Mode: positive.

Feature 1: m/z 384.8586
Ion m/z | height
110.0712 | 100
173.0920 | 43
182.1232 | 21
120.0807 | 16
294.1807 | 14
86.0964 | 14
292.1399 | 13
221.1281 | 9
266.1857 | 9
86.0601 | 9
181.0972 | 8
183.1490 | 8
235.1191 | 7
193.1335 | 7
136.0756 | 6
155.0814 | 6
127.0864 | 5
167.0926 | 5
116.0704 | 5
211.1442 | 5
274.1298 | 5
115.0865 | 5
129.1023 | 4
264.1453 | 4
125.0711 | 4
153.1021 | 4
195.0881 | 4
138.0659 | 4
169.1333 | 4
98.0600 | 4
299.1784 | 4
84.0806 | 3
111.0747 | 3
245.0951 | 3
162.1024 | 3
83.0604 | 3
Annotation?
Low-mass fragments fit 120.0807 C8H10N+, 86.0964 C5H12N+, 86.0601 C4H8NO+. Commonly read as 120.0807 (phenylalanine immonium), though other structures fit. It comes off at 94 s.

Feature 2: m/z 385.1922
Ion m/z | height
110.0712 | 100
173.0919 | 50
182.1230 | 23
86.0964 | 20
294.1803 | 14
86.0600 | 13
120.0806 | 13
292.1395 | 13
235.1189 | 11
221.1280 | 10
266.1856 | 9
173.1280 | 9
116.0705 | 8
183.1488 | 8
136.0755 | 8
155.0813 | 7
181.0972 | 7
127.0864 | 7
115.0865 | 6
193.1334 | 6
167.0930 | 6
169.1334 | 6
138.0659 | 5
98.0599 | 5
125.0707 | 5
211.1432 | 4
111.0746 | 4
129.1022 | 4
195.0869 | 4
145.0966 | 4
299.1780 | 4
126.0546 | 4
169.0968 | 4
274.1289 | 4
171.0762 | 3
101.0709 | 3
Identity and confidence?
Low-mass fragments fit 173.0919 C7H13N2O3+, 120.0806 C8H10N+, 116.0705 C5H10NO2+, 115.0865 C5H11N2O+, 86.0964 C5H12N+, 86.0600 C4H8NO+. Commonly read as 86.0964 (leucine or isoleucine immonium), though other structures fit. It comes off at 95 s.

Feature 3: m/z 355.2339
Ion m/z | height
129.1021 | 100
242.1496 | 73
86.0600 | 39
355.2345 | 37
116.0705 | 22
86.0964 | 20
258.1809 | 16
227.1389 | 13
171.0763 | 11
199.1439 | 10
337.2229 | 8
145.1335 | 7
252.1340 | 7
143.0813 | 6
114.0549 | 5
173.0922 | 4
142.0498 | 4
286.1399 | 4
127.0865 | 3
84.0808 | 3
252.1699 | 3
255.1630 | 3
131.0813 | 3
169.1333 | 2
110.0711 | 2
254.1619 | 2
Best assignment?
C17H31N4O4+; most likely C17H30N4O4 as [M+H]+. No structure assigned. Likely class: Carboxylic acids and derivatives. Estimated probability 0.84. It comes off at 97 s.
Peak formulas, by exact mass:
- 86.0600 C4H8NO+
- 86.0964 C5H12N+
- 114.0549 C5H8NO2+
- 116.0705 C5H10NO2+
- 129.1021 C6H13N2O+
- 142.0498 C6H8NO3+
- 143.0813 C6H11N2O2+
- 145.1335 C7H17N2O+
- 171.0763 C7H11N2O3+
- 173.0922 C7H13N2O3+
- 199.1439 C10H19N2O2+
- 227.1389 C11H19N2O3+
- 242.1496 C11H20N3O3+
- 252.1340 C12H18N3O3+
- 258.1809 C12H24N3O3+ (loss of C5H7NO)
- 337.2229 C17H29N4O3+ (loss of H2O)
- 355.2345 precursor

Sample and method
Organism: Homo sapiens
Instrument: Q Exactive
Study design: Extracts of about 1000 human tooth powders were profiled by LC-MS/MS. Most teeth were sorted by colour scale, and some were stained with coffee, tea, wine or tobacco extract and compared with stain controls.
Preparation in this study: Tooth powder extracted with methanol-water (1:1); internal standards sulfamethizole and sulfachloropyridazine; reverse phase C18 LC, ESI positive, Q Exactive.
This injection: clinical group: no disease reported; method: C18 reverse phase, ESI positive, Q Exactive; extract: methanol-water (1:1); material: tooth powder
Data set: phase2 1000 teeth
Repository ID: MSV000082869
